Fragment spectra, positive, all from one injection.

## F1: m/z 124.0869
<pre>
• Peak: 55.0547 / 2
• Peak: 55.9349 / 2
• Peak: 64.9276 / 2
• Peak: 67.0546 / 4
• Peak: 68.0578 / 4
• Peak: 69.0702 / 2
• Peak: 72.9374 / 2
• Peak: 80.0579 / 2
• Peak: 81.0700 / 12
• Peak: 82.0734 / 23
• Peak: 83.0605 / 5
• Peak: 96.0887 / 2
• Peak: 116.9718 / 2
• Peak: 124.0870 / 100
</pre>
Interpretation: Likely formula C6H9N3 ([M+H]+, ion C6H10N3+). It comes off at 6.7 min.

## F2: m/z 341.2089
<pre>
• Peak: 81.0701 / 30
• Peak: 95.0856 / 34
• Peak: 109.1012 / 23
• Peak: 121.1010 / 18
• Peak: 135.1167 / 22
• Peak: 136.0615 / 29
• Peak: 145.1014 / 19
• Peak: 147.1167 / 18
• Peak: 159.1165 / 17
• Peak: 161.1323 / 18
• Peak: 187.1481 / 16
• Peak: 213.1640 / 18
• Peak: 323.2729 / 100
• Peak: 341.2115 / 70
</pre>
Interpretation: Small ions: 161.1323 C12H17+, 159.1165 C12H15+, 147.1167 C11H15+, 145.1014 C11H13+, 136.0615 C5H6N5+, 135.1167 C10H15+, 121.1010 C9H13+, 109.1012 C8H13+, 95.0856 C7H11+, 81.0701 C6H9+. Commonly read as 136.0615 (protonated adenine), though other structures fit. No confident formula. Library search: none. It comes off at 6.7 min.

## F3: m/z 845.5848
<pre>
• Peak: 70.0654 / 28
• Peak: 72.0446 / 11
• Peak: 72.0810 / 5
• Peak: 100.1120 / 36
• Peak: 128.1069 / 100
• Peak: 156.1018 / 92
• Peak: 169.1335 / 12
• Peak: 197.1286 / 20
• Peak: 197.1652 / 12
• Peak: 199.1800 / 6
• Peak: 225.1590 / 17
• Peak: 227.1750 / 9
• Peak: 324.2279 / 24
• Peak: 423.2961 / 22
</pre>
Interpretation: Small ions: 169.1335 C9H17N2O+, 156.1018 C8H14NO2+, 128.1069 C7H14NO+, 100.1120 C6H14N+, 72.0810 C4H10N+, 72.0446 C3H6NO+, 70.0654 C4H8N+. Commonly read as 70.0654 (proline immonium), though other structures fit. No confident formula. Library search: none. It comes off at 6.6 min.

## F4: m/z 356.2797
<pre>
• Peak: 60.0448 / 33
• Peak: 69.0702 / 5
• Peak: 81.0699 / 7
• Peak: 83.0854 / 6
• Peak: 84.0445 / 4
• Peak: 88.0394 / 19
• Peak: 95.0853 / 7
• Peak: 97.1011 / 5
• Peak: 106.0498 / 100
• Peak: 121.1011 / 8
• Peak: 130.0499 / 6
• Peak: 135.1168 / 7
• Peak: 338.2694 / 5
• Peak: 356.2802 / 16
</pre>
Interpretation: Tentatively the lipid FA 17:1 amide of serine (C20H37NO4, [M+H]+). It comes off at 6.5 min.
Peaks:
60.0448: C2H6NO+
69.0702: C5H9+
81.0699: C6H9+
83.0854: C6H11+
84.0445: C4H6NO+
88.0394: C3H6NO2+
95.0853: C7H11+
97.1011: C7H13+
106.0498: C3H8NO3+
121.1011: C9H13+
130.0499: C5H8NO3+
135.1168: C10H15+
338.2694: C20H36NO3+
356.2802: C20H38NO4+ (precursor)

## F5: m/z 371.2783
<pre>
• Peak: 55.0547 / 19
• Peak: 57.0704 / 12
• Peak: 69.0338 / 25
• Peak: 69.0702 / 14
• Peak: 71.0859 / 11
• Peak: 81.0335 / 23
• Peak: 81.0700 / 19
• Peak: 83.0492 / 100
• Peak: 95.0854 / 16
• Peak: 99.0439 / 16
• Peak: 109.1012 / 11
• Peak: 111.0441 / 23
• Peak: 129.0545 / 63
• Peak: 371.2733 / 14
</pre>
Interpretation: Ion formula probably C21H39O5+. This scan alone may not settle the call. It comes off at 6.5 min.
Peaks:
55.0547: C4H7+
57.0704: C4H9+
69.0338: C4H5O+
69.0702: C5H9+
71.0859: C5H11+
81.0335: C5H5O+
81.0700: C6H9+
83.0492: C5H7O+
95.0854: C7H11+
99.0439: C5H7O2+
109.1012: C8H13+
111.0441: C6H7O2+
129.0545: C6H9O3+

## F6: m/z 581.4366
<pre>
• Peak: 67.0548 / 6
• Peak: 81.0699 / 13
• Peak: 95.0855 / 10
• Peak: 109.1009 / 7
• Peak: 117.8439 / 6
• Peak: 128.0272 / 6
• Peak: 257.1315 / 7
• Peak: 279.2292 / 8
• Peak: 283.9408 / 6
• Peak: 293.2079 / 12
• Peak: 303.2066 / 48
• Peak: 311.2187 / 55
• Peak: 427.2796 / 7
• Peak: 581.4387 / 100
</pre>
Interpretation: Ion formula probably C32H62NaO7+. This scan alone may not settle the call. It comes off at 6.5 min.
Peaks:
67.0548: C5H7+
81.0699: C6H9+
95.0855: C7H11+
109.1009: C8H13+
279.2292: C16H32NaO2+
293.2079: C16H30NaO3+
311.2187: C16H32NaO4+
581.4387: C32H62NaO7+ (precursor)

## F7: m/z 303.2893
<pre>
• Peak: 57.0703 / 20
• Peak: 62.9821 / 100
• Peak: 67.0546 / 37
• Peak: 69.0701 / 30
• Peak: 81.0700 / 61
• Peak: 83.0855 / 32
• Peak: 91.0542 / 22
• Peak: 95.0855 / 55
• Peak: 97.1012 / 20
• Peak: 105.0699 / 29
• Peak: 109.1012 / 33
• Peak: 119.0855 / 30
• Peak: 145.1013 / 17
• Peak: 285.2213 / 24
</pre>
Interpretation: Ion formula probably C18H39O3+. Another ion of the same compound would help confirm this. It comes off at 6.7 min.
Peaks:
57.0703: C4H9+
67.0546: C5H7+
69.0701: C5H9+
81.0700: C6H9+
83.0855: C6H11+
95.0855: C7H11+
97.1012: C7H13+
109.1012: C8H13+

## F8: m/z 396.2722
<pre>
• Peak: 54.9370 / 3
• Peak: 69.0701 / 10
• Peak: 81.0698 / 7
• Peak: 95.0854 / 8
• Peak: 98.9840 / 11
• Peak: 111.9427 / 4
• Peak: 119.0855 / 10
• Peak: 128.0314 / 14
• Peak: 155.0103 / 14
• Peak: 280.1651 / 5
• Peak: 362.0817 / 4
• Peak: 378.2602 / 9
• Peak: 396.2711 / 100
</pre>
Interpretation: Ion formula probably C20H39NNaO5+. It comes off at 6.6 min.
Peaks:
69.0701: C5H9+
81.0698: C6H9+
95.0854: C7H11+
119.0855: C9H11+
128.0314: C3H7NNaO3+
378.2602: C20H37NNaO4+
396.2711: C20H39NNaO5+ (precursor)

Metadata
Source given for the study: environmental samples
MS platform: Q Exactive
Study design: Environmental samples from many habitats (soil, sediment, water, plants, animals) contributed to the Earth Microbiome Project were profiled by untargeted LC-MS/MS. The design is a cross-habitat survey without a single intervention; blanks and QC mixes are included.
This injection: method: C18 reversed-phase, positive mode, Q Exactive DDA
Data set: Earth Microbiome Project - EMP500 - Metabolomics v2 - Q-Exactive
